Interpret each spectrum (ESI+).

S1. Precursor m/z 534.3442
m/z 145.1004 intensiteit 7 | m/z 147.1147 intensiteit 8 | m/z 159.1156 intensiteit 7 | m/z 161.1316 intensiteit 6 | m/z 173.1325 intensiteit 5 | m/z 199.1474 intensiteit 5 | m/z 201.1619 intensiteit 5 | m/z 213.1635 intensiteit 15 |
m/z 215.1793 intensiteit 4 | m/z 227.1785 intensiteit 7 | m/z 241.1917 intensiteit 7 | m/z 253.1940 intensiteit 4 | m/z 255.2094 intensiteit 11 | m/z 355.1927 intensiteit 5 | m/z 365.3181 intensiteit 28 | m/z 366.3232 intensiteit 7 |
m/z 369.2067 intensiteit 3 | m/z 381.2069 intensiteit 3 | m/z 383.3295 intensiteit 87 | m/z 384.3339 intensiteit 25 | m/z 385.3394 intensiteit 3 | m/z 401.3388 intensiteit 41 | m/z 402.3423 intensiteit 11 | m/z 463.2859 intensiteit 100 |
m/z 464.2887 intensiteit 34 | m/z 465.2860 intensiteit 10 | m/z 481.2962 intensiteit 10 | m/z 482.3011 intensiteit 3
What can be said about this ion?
Best ion formula, uncertain: C27H52NO7S+. Estimated probability 0.69. RT = 5.4 min.
Assigned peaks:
  481.2962 = C27H45O5S+ loss of 2 H2O + NH3
  465.2860 = C23H45O7S+ loss of C4H7N
  463.2859 = C27H43O4S+ loss of H9NO3
  383.3295 = C24H47OS+
  255.2094 = C19H27+
  253.1940 = C19H25+
  227.1785 = C17H23+
  215.1793 = C16H23+
  213.1635 = C16H21+
  201.1619 = C15H21+
  199.1474 = C15H19+
  173.1325 = C13H17+
  161.1316 = C12H17+
  159.1156 = C12H15+
  145.1004 = C11H13+

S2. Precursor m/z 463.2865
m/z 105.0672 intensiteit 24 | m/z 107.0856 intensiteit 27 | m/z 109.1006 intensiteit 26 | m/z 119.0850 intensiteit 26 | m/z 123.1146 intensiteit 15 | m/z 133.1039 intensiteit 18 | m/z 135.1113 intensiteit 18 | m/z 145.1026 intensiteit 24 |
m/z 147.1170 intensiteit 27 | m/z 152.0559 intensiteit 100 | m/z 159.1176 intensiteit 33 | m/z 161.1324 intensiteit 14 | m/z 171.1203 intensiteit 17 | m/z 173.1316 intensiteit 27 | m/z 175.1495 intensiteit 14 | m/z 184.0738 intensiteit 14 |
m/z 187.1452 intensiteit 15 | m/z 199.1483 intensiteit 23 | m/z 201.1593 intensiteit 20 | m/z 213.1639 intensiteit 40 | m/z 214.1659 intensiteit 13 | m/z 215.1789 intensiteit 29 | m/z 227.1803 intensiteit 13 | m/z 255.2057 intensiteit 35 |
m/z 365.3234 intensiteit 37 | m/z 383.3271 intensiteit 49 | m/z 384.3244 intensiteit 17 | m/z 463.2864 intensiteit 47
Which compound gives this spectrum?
C27H43O4S+; most likely C27H46O6S as [M+H-2H2O]+. No structure assigned. Likely class: Steroids and steroid derivatives. Estimated probability 0.85. RT = 5.5 min.
Assigned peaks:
  463.2864 = C27H43O4S+ precursor
  383.3271 = C27H43O+ loss of SO3
  215.1789 = C16H23+
  213.1639 = C16H21+
  199.1483 = C15H19+
  175.1495 = C10H23S+
  173.1316 = C13H17+
  171.1203 = C10H19S+
  161.1324 = C12H17+
  159.1176 = C12H15+
  147.1170 = C11H15+
  145.1026 = C8H17S+
  133.1039 = C7H17S+
  119.0850 = C9H11+
  109.1006 = C8H13+
  107.0856 = C8H11+

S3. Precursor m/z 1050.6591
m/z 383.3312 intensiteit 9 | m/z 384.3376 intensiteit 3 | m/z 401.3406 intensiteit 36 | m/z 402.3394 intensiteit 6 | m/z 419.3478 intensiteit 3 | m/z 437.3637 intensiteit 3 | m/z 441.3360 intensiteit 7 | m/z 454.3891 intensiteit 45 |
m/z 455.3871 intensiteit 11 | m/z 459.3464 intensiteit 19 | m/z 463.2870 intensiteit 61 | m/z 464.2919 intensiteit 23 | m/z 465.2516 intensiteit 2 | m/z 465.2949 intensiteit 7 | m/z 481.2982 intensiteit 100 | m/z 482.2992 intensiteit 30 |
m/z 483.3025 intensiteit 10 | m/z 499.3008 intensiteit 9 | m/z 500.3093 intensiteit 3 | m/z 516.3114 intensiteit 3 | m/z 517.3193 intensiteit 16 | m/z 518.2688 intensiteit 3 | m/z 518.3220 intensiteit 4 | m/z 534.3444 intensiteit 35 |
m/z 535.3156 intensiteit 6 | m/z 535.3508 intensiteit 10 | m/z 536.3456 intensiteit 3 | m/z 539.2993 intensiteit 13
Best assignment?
C54H100NO14S2+; most likely C27H48O7S as [2M+NH4]+. No structure assigned. Likely class: Steroids and steroid derivatives. This ion alone may not settle the call. Estimated probability 0.85. RT = 5.5 min.
Assigned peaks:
  454.3891 = C27H52NO4+
  402.3394 = C23H48NO2S+

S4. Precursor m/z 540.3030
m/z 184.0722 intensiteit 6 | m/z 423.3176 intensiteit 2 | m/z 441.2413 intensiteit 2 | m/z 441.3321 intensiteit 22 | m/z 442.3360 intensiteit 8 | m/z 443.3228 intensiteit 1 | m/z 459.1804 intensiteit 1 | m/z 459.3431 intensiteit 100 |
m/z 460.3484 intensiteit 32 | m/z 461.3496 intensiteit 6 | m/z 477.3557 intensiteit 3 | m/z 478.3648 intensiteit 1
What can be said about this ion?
C27H48NaO7S+; most likely C27H48O7S as [M+Na]+. No structure assigned. Likely class: Steroids and steroid derivatives. The selected precursor is its M+1 isotope peak. Estimated probability 0.87. RT = 5.5 min

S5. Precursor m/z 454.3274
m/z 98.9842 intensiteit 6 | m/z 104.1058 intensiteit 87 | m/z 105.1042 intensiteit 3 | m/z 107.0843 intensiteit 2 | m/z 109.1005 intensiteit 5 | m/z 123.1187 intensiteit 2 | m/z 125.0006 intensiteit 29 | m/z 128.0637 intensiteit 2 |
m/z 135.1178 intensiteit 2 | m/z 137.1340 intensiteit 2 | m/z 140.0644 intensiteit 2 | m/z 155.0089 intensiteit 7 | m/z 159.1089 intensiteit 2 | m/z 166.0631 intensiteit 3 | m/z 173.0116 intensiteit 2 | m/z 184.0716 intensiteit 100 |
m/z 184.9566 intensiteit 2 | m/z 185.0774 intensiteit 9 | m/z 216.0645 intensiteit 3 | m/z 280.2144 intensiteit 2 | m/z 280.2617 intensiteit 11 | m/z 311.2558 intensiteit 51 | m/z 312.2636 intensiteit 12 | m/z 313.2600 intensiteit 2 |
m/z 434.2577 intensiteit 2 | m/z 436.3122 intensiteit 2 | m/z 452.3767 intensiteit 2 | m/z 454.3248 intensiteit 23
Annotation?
Likely the lipid LPC O-14:0 (C22H48NO6P, [M+H]+). Estimated probability 0.76. RT = 5.5 min.
Assigned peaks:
  454.3248 = C22H49NO6P+ precursor
  311.2558 = C19H35O3+
  184.0716 = C5H15NO4P+
  155.0089 = C3H8O5P+
  125.0006 = C2H6O4P+
  109.1005 = C8H13+
  104.1058 = C5H14NO+
  98.9842 = H4O4P+

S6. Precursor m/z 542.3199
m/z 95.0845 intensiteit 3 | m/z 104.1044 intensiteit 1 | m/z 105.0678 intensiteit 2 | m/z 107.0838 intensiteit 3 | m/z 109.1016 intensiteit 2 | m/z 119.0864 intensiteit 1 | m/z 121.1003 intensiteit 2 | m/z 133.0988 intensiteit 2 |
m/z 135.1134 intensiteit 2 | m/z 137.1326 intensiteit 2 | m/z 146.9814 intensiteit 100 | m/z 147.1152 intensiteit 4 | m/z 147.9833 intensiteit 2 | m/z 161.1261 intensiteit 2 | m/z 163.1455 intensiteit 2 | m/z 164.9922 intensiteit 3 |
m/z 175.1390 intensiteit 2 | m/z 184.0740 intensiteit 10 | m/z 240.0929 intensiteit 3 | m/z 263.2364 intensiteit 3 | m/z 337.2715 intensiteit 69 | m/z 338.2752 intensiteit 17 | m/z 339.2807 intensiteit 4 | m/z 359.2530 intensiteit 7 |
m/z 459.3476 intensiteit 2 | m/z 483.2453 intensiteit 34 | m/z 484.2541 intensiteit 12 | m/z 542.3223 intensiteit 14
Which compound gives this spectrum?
C26H50NNaO7P+; most likely C26H50NO7P as [M+Na]+. No structure assigned. Likely class: Glycerophospholipids. Estimated probability 0.98. RT = 5.7 min.
Assigned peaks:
  542.3223 = C26H50NNaO7P+ precursor
  483.2453 = C23H41NaO7P+ loss of C3H9N
  359.2530 = C21H36NaO3+
  146.9814 = C2H5NaO4P+

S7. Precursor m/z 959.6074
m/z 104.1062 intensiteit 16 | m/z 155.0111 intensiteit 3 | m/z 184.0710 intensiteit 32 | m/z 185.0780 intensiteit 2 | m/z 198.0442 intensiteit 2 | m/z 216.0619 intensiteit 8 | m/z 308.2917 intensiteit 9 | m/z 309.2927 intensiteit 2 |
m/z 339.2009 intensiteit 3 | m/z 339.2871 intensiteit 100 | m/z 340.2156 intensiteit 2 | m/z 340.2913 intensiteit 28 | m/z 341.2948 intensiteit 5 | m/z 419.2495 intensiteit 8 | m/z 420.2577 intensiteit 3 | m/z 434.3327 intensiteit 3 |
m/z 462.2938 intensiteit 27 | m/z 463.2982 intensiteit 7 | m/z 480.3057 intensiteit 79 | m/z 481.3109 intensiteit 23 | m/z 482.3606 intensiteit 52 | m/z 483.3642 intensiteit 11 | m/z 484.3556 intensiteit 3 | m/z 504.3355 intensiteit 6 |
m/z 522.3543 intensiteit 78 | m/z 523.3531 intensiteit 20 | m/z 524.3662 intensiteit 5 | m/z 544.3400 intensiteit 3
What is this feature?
Best ion formula, uncertain: C46H93N2O14P2+. Likely class: Glycerophospholipids. Estimated probability 0.76. RT = 6.0 min.
Assigned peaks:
  339.2871 = C21H39O3+
  308.2917 = C20H38NO+
  216.0619 = C5H15NO6P+
  184.0710 = C5H15NO4P+
  104.1062 = C5H14NO+

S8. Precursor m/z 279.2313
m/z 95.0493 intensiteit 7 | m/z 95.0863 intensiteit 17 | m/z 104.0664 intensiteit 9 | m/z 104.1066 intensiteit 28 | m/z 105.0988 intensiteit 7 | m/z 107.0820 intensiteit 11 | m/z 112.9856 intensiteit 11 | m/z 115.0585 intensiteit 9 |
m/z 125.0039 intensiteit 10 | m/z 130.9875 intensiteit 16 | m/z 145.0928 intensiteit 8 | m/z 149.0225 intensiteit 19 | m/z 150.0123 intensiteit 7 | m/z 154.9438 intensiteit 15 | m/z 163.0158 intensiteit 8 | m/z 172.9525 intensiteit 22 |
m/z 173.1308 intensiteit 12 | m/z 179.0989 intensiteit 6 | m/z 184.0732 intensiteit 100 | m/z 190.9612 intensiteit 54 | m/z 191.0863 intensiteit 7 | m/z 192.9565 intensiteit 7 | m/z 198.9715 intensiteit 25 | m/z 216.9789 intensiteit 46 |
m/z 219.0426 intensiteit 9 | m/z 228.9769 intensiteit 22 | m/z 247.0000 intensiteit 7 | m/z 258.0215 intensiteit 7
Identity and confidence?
By mass alone: 95.0863 C7H11+. RT = 6.1 min

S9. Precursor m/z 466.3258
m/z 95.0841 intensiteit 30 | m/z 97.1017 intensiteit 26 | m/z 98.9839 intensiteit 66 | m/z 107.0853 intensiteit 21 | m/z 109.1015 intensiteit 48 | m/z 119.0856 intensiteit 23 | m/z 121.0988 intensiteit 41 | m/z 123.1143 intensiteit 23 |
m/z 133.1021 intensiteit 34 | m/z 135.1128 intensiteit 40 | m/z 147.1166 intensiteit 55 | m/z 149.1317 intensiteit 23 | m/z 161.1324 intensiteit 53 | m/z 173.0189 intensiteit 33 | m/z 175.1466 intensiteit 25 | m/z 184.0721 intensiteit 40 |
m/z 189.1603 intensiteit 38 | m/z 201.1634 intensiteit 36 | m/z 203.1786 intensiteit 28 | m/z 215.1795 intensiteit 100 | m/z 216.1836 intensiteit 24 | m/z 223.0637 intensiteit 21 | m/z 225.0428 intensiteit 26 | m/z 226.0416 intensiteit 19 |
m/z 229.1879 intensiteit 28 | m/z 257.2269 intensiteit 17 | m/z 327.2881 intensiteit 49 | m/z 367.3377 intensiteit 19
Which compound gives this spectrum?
C23H49NO6P+; most likely C23H48NO6P as [M+H]+. No structure assigned. This scan alone may not settle the call. Estimated probability 0.89. RT = 6.1 min.
Assigned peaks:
  327.2881 = C20H39O3+
  215.1795 = C16H23+
  203.1786 = C15H23+
  201.1634 = C15H21+
  184.0721 = C5H15NO4P+
  175.1466 = C13H19+
  173.0189 = C3H10O6P+
  161.1324 = C12H17+
  149.1317 = C11H17+
  147.1166 = C11H15+
  133.1021 = C10H13+
  119.0856 = C9H11+
  109.1015 = C8H13+
  107.0853 = C8H11+
  98.9839 = H4O4P+
  97.1017 = C7H13+
  95.0841 = C7H11+

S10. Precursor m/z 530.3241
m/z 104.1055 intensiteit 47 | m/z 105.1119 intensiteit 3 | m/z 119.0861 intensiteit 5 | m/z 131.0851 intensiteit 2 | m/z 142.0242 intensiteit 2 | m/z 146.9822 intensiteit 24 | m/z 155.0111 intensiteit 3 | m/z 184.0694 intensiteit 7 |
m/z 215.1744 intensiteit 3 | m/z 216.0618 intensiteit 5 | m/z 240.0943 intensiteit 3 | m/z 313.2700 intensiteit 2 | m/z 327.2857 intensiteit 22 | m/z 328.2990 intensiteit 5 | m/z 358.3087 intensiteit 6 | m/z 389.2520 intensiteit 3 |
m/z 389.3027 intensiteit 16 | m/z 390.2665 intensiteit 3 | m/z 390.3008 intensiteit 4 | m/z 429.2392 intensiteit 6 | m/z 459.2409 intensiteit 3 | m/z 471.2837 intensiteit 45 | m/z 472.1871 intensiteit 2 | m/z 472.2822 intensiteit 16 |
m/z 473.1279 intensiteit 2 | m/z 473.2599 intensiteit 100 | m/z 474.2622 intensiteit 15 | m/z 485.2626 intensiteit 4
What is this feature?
The ion is C27H49NO7P+. Likely class: Glycerophospholipids. This scan alone may not settle the call. Estimated probability 0.97. RT = 6.1 min.
Assigned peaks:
  485.2626 = C25H42O7P+ loss of C2H7N
  472.2822 = C24H43NO6P+ loss of C3H6O
  471.2837 = C25H44O6P+ loss of C2H5NO
  429.2392 = C22H38O6P+
  389.3027 = C25H41O3+
  358.3087 = C24H40NO+
  328.2990 = C23H38N+
  327.2857 = C20H39O3+
  216.0618 = C5H15NO6P+
  119.0861 = C9H11+
  104.1055 = C5H14NO+

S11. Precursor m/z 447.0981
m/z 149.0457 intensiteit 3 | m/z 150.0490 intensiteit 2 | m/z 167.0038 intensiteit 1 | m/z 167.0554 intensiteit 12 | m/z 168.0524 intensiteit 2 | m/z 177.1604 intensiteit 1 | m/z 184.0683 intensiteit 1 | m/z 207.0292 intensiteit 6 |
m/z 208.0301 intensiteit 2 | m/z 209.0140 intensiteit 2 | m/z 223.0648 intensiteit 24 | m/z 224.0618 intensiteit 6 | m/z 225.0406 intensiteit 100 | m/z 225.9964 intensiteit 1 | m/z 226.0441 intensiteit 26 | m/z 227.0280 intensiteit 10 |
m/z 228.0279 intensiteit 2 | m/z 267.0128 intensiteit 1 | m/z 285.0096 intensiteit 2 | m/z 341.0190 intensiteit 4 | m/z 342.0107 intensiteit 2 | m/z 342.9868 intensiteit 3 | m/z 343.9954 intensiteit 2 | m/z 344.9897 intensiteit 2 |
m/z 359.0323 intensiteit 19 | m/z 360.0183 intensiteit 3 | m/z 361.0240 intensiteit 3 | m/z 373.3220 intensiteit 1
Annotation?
Likely siloxane background ion. Estimated probability 0.95. RT = 6.1 min

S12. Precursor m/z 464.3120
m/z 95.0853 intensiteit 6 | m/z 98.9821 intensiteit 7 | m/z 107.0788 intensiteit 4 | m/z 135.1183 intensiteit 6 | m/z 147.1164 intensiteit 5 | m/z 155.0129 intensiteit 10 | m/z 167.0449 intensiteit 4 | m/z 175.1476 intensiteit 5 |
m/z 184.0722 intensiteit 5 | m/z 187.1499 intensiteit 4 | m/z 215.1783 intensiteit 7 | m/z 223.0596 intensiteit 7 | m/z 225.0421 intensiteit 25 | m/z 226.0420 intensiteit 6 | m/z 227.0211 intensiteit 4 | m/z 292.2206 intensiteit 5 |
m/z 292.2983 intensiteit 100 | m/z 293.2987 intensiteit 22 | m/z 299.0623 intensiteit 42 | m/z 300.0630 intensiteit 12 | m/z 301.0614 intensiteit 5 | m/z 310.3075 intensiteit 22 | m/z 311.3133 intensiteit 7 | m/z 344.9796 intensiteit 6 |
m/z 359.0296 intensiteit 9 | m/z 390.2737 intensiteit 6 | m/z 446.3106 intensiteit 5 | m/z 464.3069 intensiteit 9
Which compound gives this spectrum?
A weak lead: LPE O-18:2, C23H46NO6P, [M+H]+. Estimated probability 0.56. RT = 6.2 min.
Assigned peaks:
  464.3069 = C23H47NO6P+ precursor
  390.2737 = C20H41NO4P+ loss of C3H6O2
  310.3075 = C20H40NO+
  292.2983 = C20H38N+
  215.1783 = C16H23+
  184.0722 = C5H15NO4P+
  175.1476 = C13H19+
  147.1164 = C11H15+
  95.0853 = C7H11+

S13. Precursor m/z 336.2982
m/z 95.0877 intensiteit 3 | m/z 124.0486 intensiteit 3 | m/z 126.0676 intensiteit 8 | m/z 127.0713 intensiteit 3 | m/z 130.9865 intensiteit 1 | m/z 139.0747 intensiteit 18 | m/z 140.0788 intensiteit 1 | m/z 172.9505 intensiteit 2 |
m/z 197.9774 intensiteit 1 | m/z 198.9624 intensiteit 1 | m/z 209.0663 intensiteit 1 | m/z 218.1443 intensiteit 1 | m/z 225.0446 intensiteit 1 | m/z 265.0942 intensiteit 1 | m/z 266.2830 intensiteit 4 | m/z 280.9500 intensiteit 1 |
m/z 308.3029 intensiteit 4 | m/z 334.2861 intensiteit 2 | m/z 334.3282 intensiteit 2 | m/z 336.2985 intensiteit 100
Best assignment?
Best ion formula, uncertain: C20H38N3O+. This scan alone may not settle the call. Estimated probability 0.70. RT = 6.2 min.
Assigned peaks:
  336.2985 = C20H38N3O+ precursor
  308.3029 = C19H38N3+ loss of CO
  266.2830 = C18H36N+ loss of C2H2N2O

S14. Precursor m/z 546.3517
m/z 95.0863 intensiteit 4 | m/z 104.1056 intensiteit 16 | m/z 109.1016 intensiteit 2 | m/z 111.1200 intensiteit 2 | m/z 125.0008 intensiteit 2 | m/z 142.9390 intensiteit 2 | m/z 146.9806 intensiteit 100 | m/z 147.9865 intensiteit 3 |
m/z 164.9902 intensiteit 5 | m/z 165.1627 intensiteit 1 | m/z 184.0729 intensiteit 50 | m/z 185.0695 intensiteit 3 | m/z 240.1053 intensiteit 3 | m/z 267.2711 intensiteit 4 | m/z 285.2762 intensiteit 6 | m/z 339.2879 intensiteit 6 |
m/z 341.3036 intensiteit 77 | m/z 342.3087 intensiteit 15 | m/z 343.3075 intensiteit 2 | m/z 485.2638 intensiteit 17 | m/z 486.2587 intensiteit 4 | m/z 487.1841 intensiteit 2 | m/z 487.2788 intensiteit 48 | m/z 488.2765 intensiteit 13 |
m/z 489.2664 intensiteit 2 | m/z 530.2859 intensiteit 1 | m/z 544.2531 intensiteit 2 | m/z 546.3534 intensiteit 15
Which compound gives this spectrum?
Likely the lipid LPC 18:0 (C26H54NO7P, [M+Na]+). Estimated probability 0.77. RT = 6.3 min.
Assigned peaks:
  546.3534 = C26H54NNaO7P+ precursor
  488.2765 = C22H44NNaO7P+ loss of C4H10
  487.2788 = C23H45NaO7P+ loss of C3H9N
  341.3036 = C21H41O3+
  285.2762 = C18H37O2+
  146.9806 = C2H5NaO4P+
  104.1056 = C5H14NO+
  95.0863 = C7H11+

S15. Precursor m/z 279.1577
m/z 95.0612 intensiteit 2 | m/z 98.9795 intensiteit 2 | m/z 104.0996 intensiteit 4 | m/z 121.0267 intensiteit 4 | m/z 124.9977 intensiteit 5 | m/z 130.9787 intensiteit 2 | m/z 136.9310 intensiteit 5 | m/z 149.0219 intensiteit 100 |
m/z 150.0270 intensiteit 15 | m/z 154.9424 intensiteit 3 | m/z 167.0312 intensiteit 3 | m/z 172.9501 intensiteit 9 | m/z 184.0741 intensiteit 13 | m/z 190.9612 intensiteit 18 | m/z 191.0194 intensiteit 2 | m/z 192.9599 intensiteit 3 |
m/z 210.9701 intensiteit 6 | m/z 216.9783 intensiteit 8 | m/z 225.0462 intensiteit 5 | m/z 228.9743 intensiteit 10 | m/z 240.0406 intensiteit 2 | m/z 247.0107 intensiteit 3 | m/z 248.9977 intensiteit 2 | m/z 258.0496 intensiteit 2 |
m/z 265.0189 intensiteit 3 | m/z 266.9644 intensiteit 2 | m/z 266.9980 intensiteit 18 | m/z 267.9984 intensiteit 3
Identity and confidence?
C16H23O4+; most likely C16H22O4 as [M+H]+. No structure assigned. Likely class: Benzene and substituted derivatives. Estimated probability 0.89. RT = 6.4 min.
Candidates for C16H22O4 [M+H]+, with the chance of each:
  Dibutyl phthalate, CCCCOC(=O)c1ccccc1C(=O)OCCCC (0.07)
  Diisobutyl phthalate, CC(C)COC(=O)c1ccccc1C(=O)OCC(C)C (0.07)
  other (0.86)
Assigned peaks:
  149.0219 = C8H5O3+
  121.0267 = C7H5O2+

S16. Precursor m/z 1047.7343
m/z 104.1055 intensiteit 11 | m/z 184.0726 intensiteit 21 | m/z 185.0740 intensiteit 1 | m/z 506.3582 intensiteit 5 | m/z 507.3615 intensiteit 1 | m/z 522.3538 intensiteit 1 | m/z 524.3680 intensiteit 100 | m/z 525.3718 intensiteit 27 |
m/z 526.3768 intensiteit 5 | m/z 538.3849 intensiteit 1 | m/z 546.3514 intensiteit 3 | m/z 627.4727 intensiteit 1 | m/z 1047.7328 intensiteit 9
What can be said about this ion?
The ion is C52H109N2O14P2+. Much of the strong signal is not assigned to this ion. RT = 6.4 min

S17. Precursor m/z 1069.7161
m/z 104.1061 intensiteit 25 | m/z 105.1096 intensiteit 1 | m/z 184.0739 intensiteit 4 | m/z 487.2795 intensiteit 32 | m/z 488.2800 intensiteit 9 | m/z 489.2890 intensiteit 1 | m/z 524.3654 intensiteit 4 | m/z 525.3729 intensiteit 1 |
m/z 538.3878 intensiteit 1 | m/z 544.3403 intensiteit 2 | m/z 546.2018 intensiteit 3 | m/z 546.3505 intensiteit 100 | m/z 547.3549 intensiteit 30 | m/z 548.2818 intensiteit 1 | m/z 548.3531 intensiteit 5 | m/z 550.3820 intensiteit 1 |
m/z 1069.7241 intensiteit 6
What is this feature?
The ion is C52H108N2NaO14P2+. Much of the strong signal is not assigned to this ion. RT = 6.4 min

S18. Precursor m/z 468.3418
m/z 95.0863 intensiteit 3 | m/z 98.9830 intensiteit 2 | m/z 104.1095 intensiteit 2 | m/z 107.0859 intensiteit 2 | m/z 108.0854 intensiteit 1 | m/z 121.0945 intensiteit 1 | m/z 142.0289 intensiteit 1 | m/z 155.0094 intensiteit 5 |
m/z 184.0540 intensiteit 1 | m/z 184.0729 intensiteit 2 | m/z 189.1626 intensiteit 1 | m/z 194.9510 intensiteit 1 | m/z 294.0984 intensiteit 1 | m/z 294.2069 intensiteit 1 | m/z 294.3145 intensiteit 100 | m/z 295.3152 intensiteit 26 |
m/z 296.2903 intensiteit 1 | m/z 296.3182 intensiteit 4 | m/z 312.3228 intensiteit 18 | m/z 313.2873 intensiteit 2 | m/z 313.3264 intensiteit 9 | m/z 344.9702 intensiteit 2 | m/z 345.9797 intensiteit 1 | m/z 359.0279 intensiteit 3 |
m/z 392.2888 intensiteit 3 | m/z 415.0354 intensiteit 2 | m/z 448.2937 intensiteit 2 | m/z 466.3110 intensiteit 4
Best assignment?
Likely the lipid LPE O-18:0 (C23H50NO6P, [M+H]+). Estimated probability 0.86. RT = 6.5 min.
Assigned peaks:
  312.3228 = C20H42NO+
  294.3145 = C20H40N+
  155.0094 = C3H8O5P+

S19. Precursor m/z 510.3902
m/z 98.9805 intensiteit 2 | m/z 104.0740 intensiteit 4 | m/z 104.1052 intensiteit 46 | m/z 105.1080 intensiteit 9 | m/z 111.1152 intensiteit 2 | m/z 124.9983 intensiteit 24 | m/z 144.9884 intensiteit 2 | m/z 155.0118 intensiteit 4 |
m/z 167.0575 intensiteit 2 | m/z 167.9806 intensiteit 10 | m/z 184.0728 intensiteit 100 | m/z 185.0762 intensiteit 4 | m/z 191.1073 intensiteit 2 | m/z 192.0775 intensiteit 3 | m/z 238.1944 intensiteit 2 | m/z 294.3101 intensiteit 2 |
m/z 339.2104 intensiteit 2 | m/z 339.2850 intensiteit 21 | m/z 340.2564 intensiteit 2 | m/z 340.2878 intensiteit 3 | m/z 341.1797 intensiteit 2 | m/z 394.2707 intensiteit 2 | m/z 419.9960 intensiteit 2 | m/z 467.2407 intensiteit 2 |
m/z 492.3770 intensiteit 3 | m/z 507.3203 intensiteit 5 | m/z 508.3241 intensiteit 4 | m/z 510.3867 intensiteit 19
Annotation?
Likely the lipid LPC O-18:0 (C26H56NO6P, [M+H]+). Estimated probability 0.71. RT = 6.6 min.
Assigned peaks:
  510.3867 = C26H57NO6P+ precursor
  184.0728 = C5H15NO4P+
  124.9983 = C2H6O4P+
  104.1052 = C5H14NO+

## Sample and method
Source given for the study: animalia
Mass spectrometer: maXis
Preparation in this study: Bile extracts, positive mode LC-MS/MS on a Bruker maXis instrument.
Material: bile
Method: positive mode LC-MS/MS, maXis
Project: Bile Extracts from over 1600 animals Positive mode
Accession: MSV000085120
